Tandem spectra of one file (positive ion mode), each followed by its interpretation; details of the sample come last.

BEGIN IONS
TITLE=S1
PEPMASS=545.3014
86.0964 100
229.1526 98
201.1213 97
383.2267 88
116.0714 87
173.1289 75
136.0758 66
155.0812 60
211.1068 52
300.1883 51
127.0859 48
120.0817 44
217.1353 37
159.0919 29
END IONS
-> Small ions: 120.0817 C8H10N+, 116.0714 C5H10NO2+, 86.0964 C5H12N+. No formula scored well. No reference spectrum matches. tR 2.9 min.

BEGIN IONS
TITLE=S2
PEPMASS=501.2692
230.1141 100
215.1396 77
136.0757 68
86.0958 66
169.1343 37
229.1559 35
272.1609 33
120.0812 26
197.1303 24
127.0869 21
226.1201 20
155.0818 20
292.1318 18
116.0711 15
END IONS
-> Small ions: 169.1343 C9H17N2O+, 120.0812 C8H10N+, 116.0711 C5H10NO2+, 86.0958 C5H12N+. No formula scored well. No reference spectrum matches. tR 2.6 min.

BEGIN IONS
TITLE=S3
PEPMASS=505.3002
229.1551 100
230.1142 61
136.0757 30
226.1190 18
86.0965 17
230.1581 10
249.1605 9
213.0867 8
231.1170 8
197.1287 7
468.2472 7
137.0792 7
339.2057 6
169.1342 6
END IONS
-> Ion C26H41N4O6+, likely [M+H]+ of C26H40N4O6; structure open. tR 2.6 min.
Assigned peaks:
- 339.2057: C21H27N2O2+
- 249.1605: C14H21N2O2+
- 230.1142: C9H16N3O4+
- 229.1551: C11H21N2O3+
- 226.1190: C10H16N3O3+
- 213.0867: C9H13N2O4+
- 197.1287: C10H17N2O2+
- 169.1342: C9H17N2O+
- 136.0757: C8H10NO+
- 86.0965: C5H12N+

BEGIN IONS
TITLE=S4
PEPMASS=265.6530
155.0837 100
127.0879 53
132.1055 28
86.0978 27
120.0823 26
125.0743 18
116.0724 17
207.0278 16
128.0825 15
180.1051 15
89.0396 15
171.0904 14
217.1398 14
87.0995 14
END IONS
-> No formula scored well. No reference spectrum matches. tR 2.7 min.

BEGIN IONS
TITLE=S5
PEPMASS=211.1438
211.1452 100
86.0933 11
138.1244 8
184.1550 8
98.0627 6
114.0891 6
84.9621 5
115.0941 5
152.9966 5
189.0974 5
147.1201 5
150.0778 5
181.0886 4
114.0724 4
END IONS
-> Best ion formula, uncertain: C11H19N2O2+. tR 3.0 min.

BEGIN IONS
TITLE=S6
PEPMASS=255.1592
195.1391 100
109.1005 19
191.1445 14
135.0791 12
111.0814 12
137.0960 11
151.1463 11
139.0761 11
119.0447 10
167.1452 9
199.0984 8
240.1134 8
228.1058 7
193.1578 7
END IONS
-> Ion C14H23O4+, likely [M+H]+ of C14H22O4; structure open. A better scan would help confirm this. tR 3.4 min.
Assigned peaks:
- 195.1391: C12H19O2+ loss of C2H4O2
- 193.1578: C13H21O+ loss of CH2O3
- 191.1445: C13H19O+ loss of CH2O2 + H2O
- 139.0761: C8H11O2+
- 137.0960: C9H13O+
- 111.0814: C7H11O+
- 109.1005: C8H13+

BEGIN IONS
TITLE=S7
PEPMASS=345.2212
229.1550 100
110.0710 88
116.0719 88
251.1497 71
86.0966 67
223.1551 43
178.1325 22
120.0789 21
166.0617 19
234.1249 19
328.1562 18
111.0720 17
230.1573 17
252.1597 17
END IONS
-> Small ions: 116.0719 C5H10NO2+, 86.0966 C5H12N+. No formula scored well. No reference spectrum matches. tR 2.7 min.

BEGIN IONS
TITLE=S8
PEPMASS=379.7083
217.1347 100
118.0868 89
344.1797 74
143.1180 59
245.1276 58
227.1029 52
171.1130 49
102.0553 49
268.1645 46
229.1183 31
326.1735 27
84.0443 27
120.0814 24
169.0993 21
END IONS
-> Small ions: 120.0814 C8H10N+, 118.0868 C5H12NO2+, 102.0553 C4H8NO2+, 84.0443 C4H6NO+. No formula scored well. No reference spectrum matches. tR 2.7 min.

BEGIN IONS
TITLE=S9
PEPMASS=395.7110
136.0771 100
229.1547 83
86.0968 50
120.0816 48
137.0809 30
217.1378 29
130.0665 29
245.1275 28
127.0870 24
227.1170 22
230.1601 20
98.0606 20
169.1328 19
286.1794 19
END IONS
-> Small ions: 120.0816 C8H10N+, 98.0606 C5H8NO+, 86.0968 C5H12N+. No formula scored well. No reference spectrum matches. tR 2.8 min.

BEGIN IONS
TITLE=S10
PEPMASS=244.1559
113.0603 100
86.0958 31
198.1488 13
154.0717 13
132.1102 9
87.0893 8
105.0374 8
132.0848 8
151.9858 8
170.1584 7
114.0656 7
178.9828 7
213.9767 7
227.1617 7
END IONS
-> Composition C12H22NO4+; not identified further. Class: Carboxylic acids and derivatives. A better scan would help confirm this. tR 3.4 min.
Assigned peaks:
- 198.1488: C11H20NO2+ loss of CH2O2
- 113.0603: C6H9O2+
- 86.0958: C5H12N+

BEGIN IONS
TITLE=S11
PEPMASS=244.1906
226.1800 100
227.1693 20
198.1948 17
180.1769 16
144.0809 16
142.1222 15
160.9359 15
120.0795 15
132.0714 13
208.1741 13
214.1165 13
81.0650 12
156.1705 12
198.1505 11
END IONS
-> Ion C13H26NO3+, likely [M+H]+ of C13H25NO3; structure open. tR 3.1 min.

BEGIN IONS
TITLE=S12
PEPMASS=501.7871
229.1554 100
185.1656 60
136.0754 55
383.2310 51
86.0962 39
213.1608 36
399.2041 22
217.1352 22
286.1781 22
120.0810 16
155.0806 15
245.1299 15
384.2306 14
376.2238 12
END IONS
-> Small ions: 120.0810 C8H10N+, 86.0962 C5H12N+. No formula scored well. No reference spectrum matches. tR 2.9 min.

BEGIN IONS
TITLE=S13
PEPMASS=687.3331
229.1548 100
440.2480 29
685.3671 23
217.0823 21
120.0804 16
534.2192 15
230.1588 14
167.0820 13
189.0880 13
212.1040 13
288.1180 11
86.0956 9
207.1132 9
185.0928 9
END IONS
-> Small ions: 120.0804 C8H10N+, 86.0956 C5H12N+. No formula scored well. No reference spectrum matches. tR 2.7 min.

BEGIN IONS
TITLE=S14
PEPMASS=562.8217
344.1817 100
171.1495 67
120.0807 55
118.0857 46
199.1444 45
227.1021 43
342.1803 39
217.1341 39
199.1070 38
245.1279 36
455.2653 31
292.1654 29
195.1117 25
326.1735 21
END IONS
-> Small ions: 120.0807 C8H10N+, 118.0857 C5H12NO2+. No formula scored well. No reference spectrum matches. tR 2.8 min.

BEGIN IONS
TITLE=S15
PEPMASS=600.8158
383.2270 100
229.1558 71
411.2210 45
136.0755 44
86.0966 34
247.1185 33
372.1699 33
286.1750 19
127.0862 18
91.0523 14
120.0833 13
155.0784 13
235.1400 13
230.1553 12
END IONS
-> Small ions: 86.0966 C5H12N+. No formula scored well. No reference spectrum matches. tR 3.0 min.

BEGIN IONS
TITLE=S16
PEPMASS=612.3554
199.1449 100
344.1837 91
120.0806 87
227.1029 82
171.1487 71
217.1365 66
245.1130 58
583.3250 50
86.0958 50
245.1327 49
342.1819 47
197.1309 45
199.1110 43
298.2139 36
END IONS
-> Small ions: 120.0806 C8H10N+, 86.0958 C5H12N+. No formula scored well. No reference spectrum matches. tR 2.9 min.

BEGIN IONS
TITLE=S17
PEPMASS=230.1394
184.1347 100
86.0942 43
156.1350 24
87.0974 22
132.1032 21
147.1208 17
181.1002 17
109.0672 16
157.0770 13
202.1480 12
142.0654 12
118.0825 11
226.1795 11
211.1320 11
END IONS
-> Ion C11H20NO4+, likely [M+H]+ of C11H19NO4; structure open. tR 3.1 min.

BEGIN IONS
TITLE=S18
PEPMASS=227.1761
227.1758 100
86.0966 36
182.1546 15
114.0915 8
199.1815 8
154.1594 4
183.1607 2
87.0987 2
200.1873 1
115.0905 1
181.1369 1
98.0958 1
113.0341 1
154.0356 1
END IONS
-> Tentatively Cyclo(L-leucyl-leucyl), CC(C)CC1NC(=O)C(CC(C)C)NC1=O or a related isomer (C12H22N2O2, [M+H]+). tR 2.8 min.
Ranked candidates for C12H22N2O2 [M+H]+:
- Cyclo(L-leucyl-leucyl), CC(C)CC1NC(=O)C(CC(C)C)NC1=O (0.51)
- Cyclo-(Leu-Ile), CCC(C)C1N=C(O)C(CC(C)C)N=C1O (0.04)
- other (0.45)
Assigned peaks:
- 227.1758: precursor
- 199.1815: C11H23N2O+ loss of CO
- 182.1546: C11H20NO+ loss of CH3NO
- 154.1594: C10H20N+ loss of C2H3NO2
- 114.0915: C6H12NO+
- 86.0966: C5H12N+

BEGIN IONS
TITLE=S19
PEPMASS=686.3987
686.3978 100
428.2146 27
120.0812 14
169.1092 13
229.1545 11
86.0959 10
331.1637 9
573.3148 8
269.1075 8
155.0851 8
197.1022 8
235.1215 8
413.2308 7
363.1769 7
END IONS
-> Best ion formula, uncertain: C33H52N9O7+. tR 2.6 min.
Assigned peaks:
- 686.3978: precursor
- 235.1215: C16H15N2+
- 229.1545: C11H21N2O3+
- 169.1092: C7H13N4O+
- 155.0851: C12H11+
- 120.0812: C8H10N+
- 86.0959: C5H12N+

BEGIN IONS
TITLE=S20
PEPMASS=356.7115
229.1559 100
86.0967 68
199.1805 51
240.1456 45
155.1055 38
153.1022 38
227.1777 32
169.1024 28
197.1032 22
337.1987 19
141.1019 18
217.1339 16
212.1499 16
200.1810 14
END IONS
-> Small ions: 86.0967 C5H12N+. No formula scored well. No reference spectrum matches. tR 2.6 min.

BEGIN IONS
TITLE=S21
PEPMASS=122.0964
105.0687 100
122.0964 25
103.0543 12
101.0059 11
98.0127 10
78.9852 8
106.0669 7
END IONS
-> Composition C8H12N+; not identified further. Class: Benzene and substituted derivatives. A better scan would help confirm this. tR 3.1 min.
Assigned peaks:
- 122.0964: precursor
- 105.0687: C8H9+ loss of NH3

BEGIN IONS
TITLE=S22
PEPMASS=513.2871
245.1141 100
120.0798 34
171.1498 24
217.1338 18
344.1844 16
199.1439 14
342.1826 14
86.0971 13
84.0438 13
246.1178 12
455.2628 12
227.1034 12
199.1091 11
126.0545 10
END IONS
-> Small ions: 86.0971 C5H12N+. No formula scored well. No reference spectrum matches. tR 2.7 min.

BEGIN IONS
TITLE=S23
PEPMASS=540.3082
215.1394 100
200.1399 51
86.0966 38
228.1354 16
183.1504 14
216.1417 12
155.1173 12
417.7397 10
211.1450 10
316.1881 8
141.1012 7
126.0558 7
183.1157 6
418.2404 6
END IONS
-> Small ions: 126.0558 C6H8NO2+, 86.0966 C5H12N+. No formula scored well. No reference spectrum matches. tR 2.6 min.

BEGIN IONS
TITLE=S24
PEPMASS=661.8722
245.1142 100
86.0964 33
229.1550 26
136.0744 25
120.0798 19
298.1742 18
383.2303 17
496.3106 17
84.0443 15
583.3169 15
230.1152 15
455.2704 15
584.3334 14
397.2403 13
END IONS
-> Small ions: 86.0964 C5H12N+, 84.0443 C4H6NO+. No formula scored well. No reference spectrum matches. tR 2.8 min.

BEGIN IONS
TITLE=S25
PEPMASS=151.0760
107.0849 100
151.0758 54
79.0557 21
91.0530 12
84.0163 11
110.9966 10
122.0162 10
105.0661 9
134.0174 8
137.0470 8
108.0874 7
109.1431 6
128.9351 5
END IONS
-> Ion C9H11O2+, likely [M+H]+ of C9H10O2; structure open. Class: Benzene and substituted derivatives. A better scan would help confirm this. tR 3.1 min.
Ranked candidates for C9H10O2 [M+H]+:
- 3,4-Dimethylbenzoic acid, Cc1ccc(C(=O)O)cc1C (0.21)
- Hydrocinnamic acid, O=C(O)CCc1ccccc1 (0.08)
- 3,5-dimethylbenzoic acid, Cc1cc(C)cc(C(=O)O)c1 (0.07)
- 2,3-dimethylbenzoic acid, Cc1cccc(C(=O)O)c1C (0.06)
- 2,4-dimethylbenzoic acid, Cc1ccc(C(=O)O)c(C)c1 (0.05)
- other (0.53)
Assigned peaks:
- 151.0758: precursor
- 107.0849: C8H11+ loss of CO2
- 91.0530: C7H7+ loss of C2H4O2

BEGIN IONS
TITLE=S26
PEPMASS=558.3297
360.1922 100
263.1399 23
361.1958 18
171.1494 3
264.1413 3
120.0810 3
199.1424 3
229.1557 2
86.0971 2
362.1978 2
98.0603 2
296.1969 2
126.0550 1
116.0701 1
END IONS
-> Likely CC(C)C(N)C(=O)NC(C(=O)N1CCCC1C(=O)N1CCCC1C(=O)NC(Cc1ccccc1)C(=O)O)C(C)C or a close isomer (C29H43N5O6, [M+H]+). Class: Polypeptides. tR 2.6 min.
Ranked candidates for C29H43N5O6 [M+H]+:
- CC(C)C(N)C(=O)NC(C(=O)N1CCCC1C(=O)N1CCCC1C(=O)NC(Cc1ccccc1)C(=O)O)C(C)C (0.78)
- other (0.22)
Assigned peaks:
- 360.1922: C19H26N3O4+
- 263.1399: C14H19N2O3+

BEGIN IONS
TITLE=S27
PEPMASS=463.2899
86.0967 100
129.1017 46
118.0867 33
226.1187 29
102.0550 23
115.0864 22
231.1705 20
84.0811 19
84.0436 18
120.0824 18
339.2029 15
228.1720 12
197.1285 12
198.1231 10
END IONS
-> Small ions: 118.0867 C5H12NO2+, 115.0864 C5H11N2O+, 102.0550 C4H8NO2+, 86.0967 C5H12N+, 84.0811 C5H10N+. No formula scored well. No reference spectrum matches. tR 2.6 min.

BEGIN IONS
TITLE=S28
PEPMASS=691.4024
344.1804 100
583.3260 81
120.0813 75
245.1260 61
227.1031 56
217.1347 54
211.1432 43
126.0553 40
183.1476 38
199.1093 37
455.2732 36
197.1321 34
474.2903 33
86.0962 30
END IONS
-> Small ions: 120.0813 C8H10N+, 86.0962 C5H12N+. No formula scored well. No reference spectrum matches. tR 3.0 min.

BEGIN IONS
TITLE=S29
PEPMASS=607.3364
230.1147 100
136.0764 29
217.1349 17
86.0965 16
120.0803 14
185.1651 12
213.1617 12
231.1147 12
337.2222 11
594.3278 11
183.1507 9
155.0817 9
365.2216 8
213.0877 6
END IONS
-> Small ions: 136.0764 C8H10NO+, 120.0803 C8H10N+, 86.0965 C5H12N+. No formula scored well. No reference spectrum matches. tR 2.8 min.

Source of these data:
Source given for the study: Homo sapiens
Instrument: maXis
Setting: anaerobic
Method: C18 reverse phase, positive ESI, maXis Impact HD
Extract: SPE, 100% methanol elution
Material: culture supernatant
Strain: Enterococcus faecium 513
Medium: reinforced clostridial medium
Dataset: HMP cultures full set
Repository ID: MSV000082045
